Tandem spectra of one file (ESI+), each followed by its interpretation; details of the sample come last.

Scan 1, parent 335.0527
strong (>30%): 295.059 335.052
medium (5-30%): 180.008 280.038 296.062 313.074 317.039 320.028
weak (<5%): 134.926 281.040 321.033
Ion C17H12NaO6+, likely [M+Na]+ of C17H12O6; structure open. tR 315 s.

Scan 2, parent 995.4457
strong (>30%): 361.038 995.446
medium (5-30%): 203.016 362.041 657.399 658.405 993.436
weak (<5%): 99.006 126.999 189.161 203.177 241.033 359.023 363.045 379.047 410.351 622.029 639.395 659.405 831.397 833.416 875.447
Tentatively CC1(C)CCC2(C(=O)OC3OC(CO)C(O)C(O)C3O)CCC3(C)C(=CCC4C5(C)CCC(OC6OC(C(=O)O)C(O)C(OC(OCC(=O)O)C(O)C(=O)O)C6O)C(C)(CO)C5CCC43C)C2C1 or a related isomer (C47H72O21, [M+Na]+). tR 304 s.
Fragment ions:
- 203.016 = C5H8NaO7+
- 241.033 = C8H10NaO7+
- 361.038 = C11H14NaO12+
- 995.446 = precursor
Ranked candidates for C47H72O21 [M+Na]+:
- CC1(C)CCC2(C(=O)OC3OC(CO)C(O)C(O)C3O)CCC3(C)C(=CCC4C5(C)CCC(OC6OC(C(=O)O)C(O)C(OC(OCC(=O)O)C(O)C(=O)O)C6O)C(C)(CO)C5CCC43C)C2C1, p=0.28
- something else, p=0.72

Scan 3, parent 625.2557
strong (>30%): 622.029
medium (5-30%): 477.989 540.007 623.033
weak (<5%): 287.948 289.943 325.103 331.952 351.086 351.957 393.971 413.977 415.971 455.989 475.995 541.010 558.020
Ion formula probably C36H37N2O8+. Some main peaks are unassigned, so the spectrum may be mixed. tR 320 s.

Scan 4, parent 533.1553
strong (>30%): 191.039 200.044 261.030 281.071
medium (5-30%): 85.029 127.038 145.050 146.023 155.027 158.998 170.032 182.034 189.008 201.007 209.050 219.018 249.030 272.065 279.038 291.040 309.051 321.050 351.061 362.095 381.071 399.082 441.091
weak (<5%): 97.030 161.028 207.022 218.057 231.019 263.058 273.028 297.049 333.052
Precursor loses C12H20O10 to 209.050. Fragments with one fitting formula: 145.050 C6H9O4+, 85.029 C4H5O2+. Formula: undetermined. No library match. tR 20 s.

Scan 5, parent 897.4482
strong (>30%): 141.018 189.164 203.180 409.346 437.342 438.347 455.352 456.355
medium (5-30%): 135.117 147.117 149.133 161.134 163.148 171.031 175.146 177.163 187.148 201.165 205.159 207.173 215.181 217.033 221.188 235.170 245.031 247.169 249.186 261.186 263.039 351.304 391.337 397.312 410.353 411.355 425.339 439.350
Ion formula probably C45H69O18+. tR 303 s.
Fragment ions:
- 135.117 = C10H15+
- 141.018 = C6H5O4+
- 147.117 = C11H15+
- 149.133 = C11H17+
- 163.148 = C12H19+
- 177.163 = C13H21+
- 187.148 = C14H19+
- 189.164 = C14H21+
- 203.180 = C15H23+
- 205.159 = C14H21O+
- 235.170 = C15H23O2+
- 247.169 = C16H23O2+
- 249.186 = C16H25O2+
- 261.186 = C17H25O2+
- 263.039 = C9H11O9+
- 351.304 = C26H39+
- 391.337 = C29H43+
- 397.312 = C27H41O2+
- 409.346 = C29H45O+
- 437.342 = C30H45O2+
- 455.352 = C30H47O3+

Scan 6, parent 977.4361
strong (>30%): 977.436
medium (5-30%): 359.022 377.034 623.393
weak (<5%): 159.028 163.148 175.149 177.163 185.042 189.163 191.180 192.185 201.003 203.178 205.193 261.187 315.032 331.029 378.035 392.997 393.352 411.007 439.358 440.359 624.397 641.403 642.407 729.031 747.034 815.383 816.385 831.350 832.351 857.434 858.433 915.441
Tentatively CC1(C)CCC2(C(=O)OC3OC(CO)C(O)C(O)C3O)CCC3(C)C(=CCC4C5(C)CCC(OC6OC(C(=O)O)C(O)C7OC(O)(C(=O)O)C(OCC(=O)O)OC67)C(C)(C)C5CCC43C)C2C1 or a related isomer (C47H70O20, [M+Na]+). Class: Prenol lipids. tR 322 s.
Fragment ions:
- 159.028 = C6H7O5+
- 163.148 = C12H19+
- 175.149 = C13H19+
- 185.042 = C6H10NaO5+
- 189.163 = C14H21+
- 191.180 = C14H23+
- 315.032 = C10H12NaO10+
- 331.029 = C12H11O11+
- 359.022 = C11H12NaO12+
- 393.352 = C29H45+
- 439.358 = C30H47O2+
- 815.383 = C41H60NaO15+ (loss of C6H10O5)
- 857.434 = C46H65O15+ (loss of CH5NaO5)
- 977.436 = precursor
Ranked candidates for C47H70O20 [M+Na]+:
- CC1(C)CCC2(C(=O)OC3OC(CO)C(O)C(O)C3O)CCC3(C)C(=CCC4C5(C)CCC(OC6OC(C(=O)O)C7OC(O)(C(=O)O)C(OCC(=O)O)OC7C6O)C(C)(C)C5CCC43C)C2C1, p=0.26
- CC1(C)CCC2(C(=O)OC3OC(CO)C(O)C(O)C3O)CCC3(C)C(=CCC4C5(C)CCC(OC6OC(C(=O)O)C(O)C7OC(O)(C(=O)O)C(OCC(=O)O)OC67)C(C)(C)C5CCC43C)C2C1, p=0.17
- CC1(C)CC(C(=O)OC2OC(CO)C(O)C(O)C2O)C2CCC3(C)C(=CCC4C5(C)CCC(OC6OC(C(=O)O)C7OC(O)(C(=O)O)C(OCC(=O)O)OC7C6O)C(C)(C)C5CCC43C)C2C1, p=0.03
- something else, p=0.54

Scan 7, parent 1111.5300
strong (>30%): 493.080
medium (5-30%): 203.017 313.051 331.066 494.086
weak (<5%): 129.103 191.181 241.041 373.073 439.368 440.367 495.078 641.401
Ion C53H84NaO23+, likely [M+Na]+ of C53H84O23; structure open. tR 314 s.
Fragment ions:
- 203.017 = C5H8NaO7+
- 331.066 = C13H15O10+
- 493.080 = C16H22NaO16+
- 641.401 = C36H58NaO8+
Ranked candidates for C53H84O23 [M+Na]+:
- CC1(C)CCC2(C(=O)OC3OC(CO)C(O)C(O)C3O)CCC3(C)C(=CCC4C5(C)CCC(OC6OC(C(=O)O)C(O)C(OC7OC(CO)C(O)C(O)C7O)C6OC6OC(CO)C(O)C6O)C(C)(C)C5CCC43C)C2C1, p=0.13
- Kalopanax-Saponin F, CC1(C)CCC2(C(=O)OC3OC(CO)C(O)C(O)C3O)CCC3(C)C(=CCC4C5(C)CCC(OC6OC(C(=O)O)C(O)C(OC7OC(CO)C(O)C(O)C7O)C6OC6OCC(O)C(O)C6O)C(C)(C)C5CCC43C)C2C1, p=0.12
- Stipuleanoside r2, CC1(C)CCC2(C(=O)OC3OC(CO)C(O)C(O)C3O)CCC3(C)C(=CCC4C5(C)CCC(OC6OC(C(=O)O)C(OC7OC(CO)C(O)C7O)C(OC7OC(CO)C(O)C(O)C7O)C6O)C(C)(C)C5CCC43C)C2C1, p=0.04
- CC1(C)CCC2(C(=O)OC3OC(CO)C(O)C(O)C3O)CCC3(C)C(=CCC4C5(C)CCC(OC6OC(C(=O)O)C(O)C(O)C6OC6OC(CO)C(O)C(O)C6OC6OCC(O)C(O)C6O)C(C)(C)C5CCC43C)C2C1, p=0.04
- something else, p=0.67

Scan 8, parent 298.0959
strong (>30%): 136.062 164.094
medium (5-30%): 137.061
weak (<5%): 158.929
Ion C11H16N5O3S+, likely [M+H]+ of C11H15N5O3S; structure open. tR 187 s.
Fragment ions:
- 136.062 = C5H6N5+ (loss of C6H10O3S)
- 164.094 = C7H10N5+ (loss of C4H6O3S)
Ranked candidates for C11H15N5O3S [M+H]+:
- 5'-methylthioadenosine, CSCC1OC(n2cnc3c(N)ncnc32)C(O)C1O, p=0.26
- CC1(n2cnc3c(N)ncnc32)OC(CO)C(O)C1S, p=0.03
- something else, p=0.71

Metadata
Study organism: Acinonyx jubatus
MS platform: maXis
Material: Solka-floc / Beet Pulp 50:50 ratio
Method: C18 positive ESI maXis
Data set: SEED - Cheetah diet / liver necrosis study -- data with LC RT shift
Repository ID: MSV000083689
